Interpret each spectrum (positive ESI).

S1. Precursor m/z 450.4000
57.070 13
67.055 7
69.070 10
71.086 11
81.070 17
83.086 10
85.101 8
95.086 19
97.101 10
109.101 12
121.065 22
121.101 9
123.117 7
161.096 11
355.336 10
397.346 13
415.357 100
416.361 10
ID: Fragments with one fitting formula: 123.117 C9H15+, 109.101 C8H13+, 97.101 C7H13+, 95.086 C7H11+, 85.101 C6H13+, 83.086 C6H11+, 81.070 C6H9+, 71.086 C5H11+, 69.070 C5H9+, 67.055 C5H7+, 57.070 C4H9+. Elutes at 6.0 min.

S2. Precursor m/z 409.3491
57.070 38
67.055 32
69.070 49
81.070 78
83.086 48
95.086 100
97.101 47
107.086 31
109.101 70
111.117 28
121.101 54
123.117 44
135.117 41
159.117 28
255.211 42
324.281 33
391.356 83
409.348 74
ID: Ion formula probably C29H45O+. This scan alone may not settle the call. (p = 0.62). Elutes at 6.0 min.
Assigned peaks: 409.348 C29H45O+ precursor; 324.281 C24H36+•; 255.211 C19H27+; 159.117 C12H15+; 123.117 C9H15+; 111.117 C8H15+; 109.101 C8H13+; 107.086 C8H11+; 97.101 C7H13+; 95.086 C7H11+; 83.086 C6H11+; 81.070 C6H9+; 69.070 C5H9+; 67.055 C5H7+; 57.070 C4H9+

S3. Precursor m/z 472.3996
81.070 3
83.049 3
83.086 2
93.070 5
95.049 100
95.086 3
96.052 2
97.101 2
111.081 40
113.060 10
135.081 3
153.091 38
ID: C27H54NO5+; most likely C27H50O5 as [M+NH4]+. No structure assigned. This scan alone may not settle the call. (p = 0.75). Elutes at 6.0 min.
Assigned peaks: 153.091 C9H13O2+; 113.060 C6H9O2+; 111.081 C7H11O+; 95.049 C6H7O+; 93.070 C7H9+

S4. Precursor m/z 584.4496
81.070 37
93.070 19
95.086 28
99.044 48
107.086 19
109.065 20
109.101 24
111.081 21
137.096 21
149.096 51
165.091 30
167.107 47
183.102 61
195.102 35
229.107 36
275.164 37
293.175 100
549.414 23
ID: Ion formula probably C33H62NO7+. (p = 0.58). Elutes at 6.1 min.
Assigned peaks: 549.414 C33H57O6+ (H2O + NH3 lost); 293.175 C17H25O4+; 275.164 C17H23O3+; 229.107 C11H17O5+; 195.102 C11H15O3+; 183.102 C10H15O3+; 167.107 C10H15O2+; 165.091 C10H13O2+; 149.096 C10H13O+; 137.096 C9H13O+; 111.081 C7H11O+; 109.101 C8H13+; 109.065 C7H9O+; 107.086 C8H11+; 99.044 C5H7O2+; 95.086 C7H11+; 93.070 C7H9+; 81.070 C6H9+

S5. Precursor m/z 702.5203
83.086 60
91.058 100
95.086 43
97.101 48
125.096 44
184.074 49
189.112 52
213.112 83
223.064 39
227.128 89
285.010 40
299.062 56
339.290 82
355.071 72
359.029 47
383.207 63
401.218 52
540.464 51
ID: Fragments with one fitting formula: 97.101 C7H13+, 95.086 C7H11+, 83.086 C6H11+. Elutes at 6.1 min.

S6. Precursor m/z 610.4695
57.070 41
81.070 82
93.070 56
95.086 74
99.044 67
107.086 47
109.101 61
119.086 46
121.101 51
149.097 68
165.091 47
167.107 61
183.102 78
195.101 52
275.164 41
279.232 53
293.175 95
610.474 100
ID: Tentative formulas, best first: C35H64NO7+, score 0.50. Fragments with one fitting formula: 149.097 C10H13O+, 119.086 C9H11+, 109.101 C8H13+, 107.086 C8H11+, 99.044 C5H7O2+, 95.086 C7H11+, 93.070 C7H9+, 81.070 C6H9+, 57.070 C4H9+. Elutes at 6.1 min.

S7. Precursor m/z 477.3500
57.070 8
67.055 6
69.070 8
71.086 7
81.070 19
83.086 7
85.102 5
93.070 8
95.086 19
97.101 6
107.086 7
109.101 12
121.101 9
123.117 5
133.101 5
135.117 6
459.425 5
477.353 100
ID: Fragments with one fitting formula: 123.117 C9H15+, 109.101 C8H13+, 107.086 C8H11+, 97.101 C7H13+, 95.086 C7H11+, 93.070 C7H9+, 85.102 C6H13+, 83.086 C6H11+, 81.070 C6H9+, 71.086 C5H11+, 69.070 C5H9+, 67.055 C5H7+, 57.070 C4H9+. Elutes at 6.1 min.

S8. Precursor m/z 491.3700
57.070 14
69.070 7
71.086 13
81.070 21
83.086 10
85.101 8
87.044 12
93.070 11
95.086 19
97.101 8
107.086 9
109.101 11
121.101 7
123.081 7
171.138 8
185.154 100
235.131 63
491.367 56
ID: Tentative formulas, best first: C28H52NaO5+, score 0.17. Fragments with one fitting formula: 123.081 C8H11O+, 109.101 C8H13+, 107.086 C8H11+, 97.101 C7H13+, 95.086 C7H11+, 93.070 C7H9+, 87.044 C4H7O2+, 85.101 C6H13+, 83.086 C6H11+, 81.070 C6H9+, 71.086 C5H11+, 69.070 C5H9+, 57.070 C4H9+. Elutes at 6.1 min.

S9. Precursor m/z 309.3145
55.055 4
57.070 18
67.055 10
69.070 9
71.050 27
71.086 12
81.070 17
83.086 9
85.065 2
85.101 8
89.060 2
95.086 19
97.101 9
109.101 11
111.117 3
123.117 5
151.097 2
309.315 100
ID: A weak lead: FOH 21:2, C21H40O, [M+H]+. (p = 0.52). Elutes at 6.1 min.
Assigned peaks: 309.315 C21H41O+ precursor; 123.117 C9H15+; 111.117 C8H15+; 109.101 C8H13+; 97.101 C7H13+; 95.086 C7H11+; 85.101 C6H13+; 85.065 C5H9O+; 83.086 C6H11+; 81.070 C6H9+; 71.086 C5H11+; 71.050 C4H7O+; 69.070 C5H9+; 67.055 C5H7+; 57.070 C4H9+; 55.055 C4H7+

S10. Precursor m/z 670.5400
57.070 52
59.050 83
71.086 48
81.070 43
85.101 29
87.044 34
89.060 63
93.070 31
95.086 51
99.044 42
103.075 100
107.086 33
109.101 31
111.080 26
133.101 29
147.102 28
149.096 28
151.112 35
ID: Fragments with one fitting formula: 151.112 C10H15O+, 149.096 C10H13O+, 109.101 C8H13+, 107.086 C8H11+, 95.086 C7H11+, 93.070 C7H9+, 89.060 C4H9O2+, 87.044 C4H7O2+, 85.101 C6H13+, 81.070 C6H9+, 71.086 C5H11+, 59.050 C3H7O+, 57.070 C4H9+. Commonly read as 89.060 (polyethylene glycol unit), though other structures fit. Elutes at 6.1 min.

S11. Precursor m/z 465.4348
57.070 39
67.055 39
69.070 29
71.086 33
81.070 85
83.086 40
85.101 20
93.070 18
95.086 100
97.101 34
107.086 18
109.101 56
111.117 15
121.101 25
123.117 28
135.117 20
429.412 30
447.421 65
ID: Fragments with one fitting formula: 123.117 C9H15+, 111.117 C8H15+, 109.101 C8H13+, 107.086 C8H11+, 97.101 C7H13+, 95.086 C7H11+, 93.070 C7H9+, 85.101 C6H13+, 83.086 C6H11+, 81.070 C6H9+, 71.086 C5H11+, 69.070 C5H9+, 67.055 C5H7+, 57.070 C4H9+. Elutes at 6.1 min.

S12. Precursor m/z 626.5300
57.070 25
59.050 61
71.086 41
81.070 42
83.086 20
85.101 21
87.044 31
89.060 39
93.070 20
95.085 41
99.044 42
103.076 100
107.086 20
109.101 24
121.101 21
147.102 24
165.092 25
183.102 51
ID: Fragments with one fitting formula: 109.101 C8H13+, 107.086 C8H11+, 103.076 C5H11O2+, 99.044 C5H7O2+, 95.085 C7H11+, 93.070 C7H9+, 89.060 C4H9O2+, 87.044 C4H7O2+, 85.101 C6H13+, 83.086 C6H11+, 81.070 C6H9+, 71.086 C5H11+, 59.050 C3H7O+, 57.070 C4H9+. Commonly read as 89.060 (polyethylene glycol unit), though other structures fit. Elutes at 6.1 min.

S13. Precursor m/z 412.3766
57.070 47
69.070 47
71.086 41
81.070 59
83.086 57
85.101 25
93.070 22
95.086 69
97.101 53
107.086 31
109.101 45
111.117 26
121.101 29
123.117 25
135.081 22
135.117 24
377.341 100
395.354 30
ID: C25H50NO3+; most likely C25H46O3 as [M+NH4]+. No structure assigned. (p = 0.81). Elutes at 6.1 min.
Assigned peaks: 395.354 C25H47O3+ (NH3 lost); 377.341 C25H45O2+ (H2O + NH3 lost); 135.081 C9H11O+; 123.117 C9H15+; 111.117 C8H15+; 109.101 C8H13+; 107.086 C8H11+; 97.101 C7H13+; 95.086 C7H11+; 93.070 C7H9+; 85.101 C6H13+; 83.086 C6H11+; 81.070 C6H9+; 71.086 C5H11+; 69.070 C5H9+; 57.070 C4H9+

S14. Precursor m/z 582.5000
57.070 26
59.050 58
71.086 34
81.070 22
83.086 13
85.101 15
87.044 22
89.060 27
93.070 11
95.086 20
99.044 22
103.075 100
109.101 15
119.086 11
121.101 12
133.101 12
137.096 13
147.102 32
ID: Tentative formulas, best first: C35H69NO3P+, score 0.26. Fragments with one fitting formula: 147.102 C7H15O3+, 137.096 C9H13O+, 119.086 C9H11+, 109.101 C8H13+, 103.075 C5H11O2+, 99.044 C5H7O2+, 95.086 C7H11+, 93.070 C7H9+, 89.060 C4H9O2+, 87.044 C4H7O2+, 85.101 C6H13+, 83.086 C6H11+, 81.070 C6H9+, 71.086 C5H11+, 59.050 C3H7O+, 57.070 C4H9+. Commonly read as 89.060 (polyethylene glycol unit), though other structures fit. Elutes at 6.1 min.

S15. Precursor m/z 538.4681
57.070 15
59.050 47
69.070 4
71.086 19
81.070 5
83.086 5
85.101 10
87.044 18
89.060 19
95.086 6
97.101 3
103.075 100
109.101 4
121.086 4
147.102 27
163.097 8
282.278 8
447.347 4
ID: C29H64NO7+; most likely C29H60O7 as [M+NH4]+. No structure assigned. This scan alone may not settle the call. (p = 0.83). Elutes at 6.2 min.
Possible structures for C29H60O7 [M+NH4]+ (probability): 26% CCCCCCCCCCCCCCCOCC(C)OCC(C)OCCOCCOCCOCCO; 6% CCCCCCCCCCCCCCOCC(C)OCC(C)OCC(C)OCCOCCOCCO; 4% CCCCCCCCCCCCCOCC(C)OCC(C)OCC(C)OCC(C)OCCOCCO; 64% none of these
Assigned peaks: 282.278 C18H36NO+; 163.097 C7H15O4+; 147.102 C7H15O3+; 103.075 C5H11O2+; 95.086 C7H11+; 87.044 C4H7O2+; 85.101 C6H13+; 83.086 C6H11+; 81.070 C6H9+; 71.086 C5H11+; 69.070 C5H9+; 59.050 C3H7O+; 57.070 C4H9+

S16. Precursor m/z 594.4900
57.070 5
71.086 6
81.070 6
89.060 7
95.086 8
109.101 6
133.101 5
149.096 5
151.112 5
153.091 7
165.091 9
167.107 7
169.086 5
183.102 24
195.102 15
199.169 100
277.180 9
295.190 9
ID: Tentative formulas, best first: C39H64NO3+, score 0.38. Fragments with one fitting formula: 109.101 C8H13+, 95.086 C7H11+, 89.060 C4H9O2+, 81.070 C6H9+, 71.086 C5H11+. Elutes at 6.2 min.

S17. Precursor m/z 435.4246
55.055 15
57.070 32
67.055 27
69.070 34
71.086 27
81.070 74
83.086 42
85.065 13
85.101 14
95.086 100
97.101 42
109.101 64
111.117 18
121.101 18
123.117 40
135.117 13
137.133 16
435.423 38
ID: Fragments with one fitting formula: 137.133 C10H17+, 123.117 C9H15+, 111.117 C8H15+, 109.101 C8H13+, 97.101 C7H13+, 95.086 C7H11+, 85.101 C6H13+, 85.065 C5H9O+, 83.086 C6H11+, 81.070 C6H9+, 71.086 C5H11+, 69.070 C5H9+, 67.055 C5H7+, 57.070 C4H9+, 55.055 C4H7+. Elutes at 6.2 min.

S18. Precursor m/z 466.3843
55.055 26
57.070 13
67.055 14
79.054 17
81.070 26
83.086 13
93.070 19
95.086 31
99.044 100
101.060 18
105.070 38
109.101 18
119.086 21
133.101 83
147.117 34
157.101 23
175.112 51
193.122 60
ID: Fragments with one fitting formula: 157.101 C12H13+, 147.117 C11H15+, 119.086 C9H11+, 109.101 C8H13+, 105.070 C8H9+, 95.086 C7H11+, 93.070 C7H9+, 83.086 C6H11+, 81.070 C6H9+, 79.054 C6H7+, 67.055 C5H7+, 57.070 C4H9+, 55.055 C4H7+. Elutes at 6.2 min.

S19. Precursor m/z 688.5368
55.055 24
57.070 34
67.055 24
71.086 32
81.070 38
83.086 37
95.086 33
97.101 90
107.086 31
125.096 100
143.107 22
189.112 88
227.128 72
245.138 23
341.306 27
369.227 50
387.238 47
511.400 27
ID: Ion formula probably C38H74NO9+. Elutes at 6.2 min.
Assigned peaks: 511.400 C30H55O6+; 387.238 C20H35O7+; 369.227 C20H33O6+; 341.306 C21H41O3+; 245.138 C12H21O5+; 227.128 C12H19O4+; 189.112 C9H17O4+; 143.107 C8H15O2+; 125.096 C8H13O+; 107.086 C8H11+; 97.101 C7H13+; 95.086 C7H11+; 83.086 C6H11+; 81.070 C6H9+; 71.086 C5H11+; 67.055 C5H7+; 57.070 C4H9+; 55.055 C4H7+

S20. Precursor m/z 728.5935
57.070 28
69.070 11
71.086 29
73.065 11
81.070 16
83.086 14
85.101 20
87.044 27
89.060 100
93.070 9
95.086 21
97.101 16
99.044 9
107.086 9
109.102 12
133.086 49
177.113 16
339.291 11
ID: Fragments with one fitting formula: 109.102 C8H13+, 107.086 C8H11+, 97.101 C7H13+, 95.086 C7H11+, 93.070 C7H9+, 89.060 C4H9O2+, 87.044 C4H7O2+, 85.101 C6H13+, 83.086 C6H11+, 81.070 C6H9+, 73.065 C4H9O+, 71.086 C5H11+, 69.070 C5H9+, 57.070 C4H9+. Commonly read as 89.060 (polyethylene glycol unit), though other structures fit. Elutes at 6.2 min.

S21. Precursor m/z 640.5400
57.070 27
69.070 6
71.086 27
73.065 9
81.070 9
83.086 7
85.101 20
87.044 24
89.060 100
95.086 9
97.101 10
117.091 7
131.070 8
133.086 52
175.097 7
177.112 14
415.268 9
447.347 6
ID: Tentatively CCCCCCCCCCCCCCCCCCOCCOCCOCCOCCOCCOCCOCCOCCO or a related isomer (C34H70O9, [M+NH4]+). Class: Organooxygen compounds. (p = 0.59). Elutes at 6.2 min.
Possible structures for C34H70O9 [M+NH4]+ (probability): 59% CCCCCCCCCCCCCCCCCCOCCOCCOCCOCCOCCOCCOCCOCCO; 41% none of these
Assigned peaks: 175.097 C8H15O4+; 131.070 C6H11O3+; 117.091 C6H13O2+; 97.101 C7H13+; 95.086 C7H11+; 87.044 C4H7O2+; 85.101 C6H13+; 83.086 C6H11+; 81.070 C6H9+; 73.065 C4H9O+; 71.086 C5H11+; 69.070 C5H9+; 57.070 C4H9+

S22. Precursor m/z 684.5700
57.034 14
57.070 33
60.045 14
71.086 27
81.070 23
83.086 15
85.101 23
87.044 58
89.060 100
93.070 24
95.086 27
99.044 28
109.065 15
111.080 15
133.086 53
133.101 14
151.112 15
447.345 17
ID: Fragments with one fitting formula: 109.065 C7H9O+, 99.044 C5H7O2+, 95.086 C7H11+, 93.070 C7H9+, 89.060 C4H9O2+, 87.044 C4H7O2+, 85.101 C6H13+, 83.086 C6H11+, 81.070 C6H9+, 71.086 C5H11+, 60.045 C2H6NO+, 57.070 C4H9+, 57.034 C3H5O+. Commonly read as 89.060 (polyethylene glycol unit), though other structures fit. Elutes at 6.2 min.

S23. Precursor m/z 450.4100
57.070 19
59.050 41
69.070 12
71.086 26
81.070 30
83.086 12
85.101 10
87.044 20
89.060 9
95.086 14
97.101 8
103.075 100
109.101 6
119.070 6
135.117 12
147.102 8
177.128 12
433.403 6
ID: Ion formula probably C32H52N+. Another ion of the same compound would help confirm this. Some main peaks are unassigned, so the spectrum may be mixed. Elutes at 6.3 min.

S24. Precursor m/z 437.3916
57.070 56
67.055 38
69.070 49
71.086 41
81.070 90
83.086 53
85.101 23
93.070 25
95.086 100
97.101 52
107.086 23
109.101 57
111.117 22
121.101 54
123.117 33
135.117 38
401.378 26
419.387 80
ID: Fragments with one fitting formula: 123.117 C9H15+, 111.117 C8H15+, 109.101 C8H13+, 107.086 C8H11+, 97.101 C7H13+, 95.086 C7H11+, 93.070 C7H9+, 85.101 C6H13+, 83.086 C6H11+, 81.070 C6H9+, 71.086 C5H11+, 69.070 C5H9+, 67.055 C5H7+, 57.070 C4H9+. Elutes at 6.3 min.

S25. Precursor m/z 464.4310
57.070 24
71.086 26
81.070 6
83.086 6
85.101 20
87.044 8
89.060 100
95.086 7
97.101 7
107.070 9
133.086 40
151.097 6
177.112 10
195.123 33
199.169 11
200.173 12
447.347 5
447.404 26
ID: Tentatively 2-[2-[2-(2-octadecoxyethoxy)ethoxy]ethoxy]ethanol, CCCCCCCCCCCCCCCCCCOCCOCCOCCOCCO or a related isomer (C26H54O5, [M+NH4]+). Class: Organooxygen compounds. (p = 0.66). Elutes at 6.3 min.
Possible structures for C26H54O5 [M+NH4]+ (probability): 66% 2-[2-[2-(2-octadecoxyethoxy)ethoxy]ethoxy]ethanol, CCCCCCCCCCCCCCCCCCOCCOCCOCCOCCO; 34% none of these
Assigned peaks: 447.404 C26H55O5+ (NH3 lost); 199.169 C12H23O2+; 195.123 C8H19O5+; 151.097 C6H15O4+; 107.070 C4H11O3+; 97.101 C7H13+; 95.086 C7H11+; 87.044 C4H7O2+; 85.101 C6H13+; 83.086 C6H11+; 81.070 C6H9+; 71.086 C5H11+; 57.070 C4H9+

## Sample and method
Source: Homo sapiens
Mass spectrometer: Q Exactive
Study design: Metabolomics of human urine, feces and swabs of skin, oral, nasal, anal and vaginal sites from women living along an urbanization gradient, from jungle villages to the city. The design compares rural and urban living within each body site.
Material: oral cavity
Extract: ethanol-water (9:1)
Clinical group: healthy
Method: C18 positive ESI, Q Exactive
Study: Amerindians UrbanizationGradient
Tags: feces, urine, skin, urban
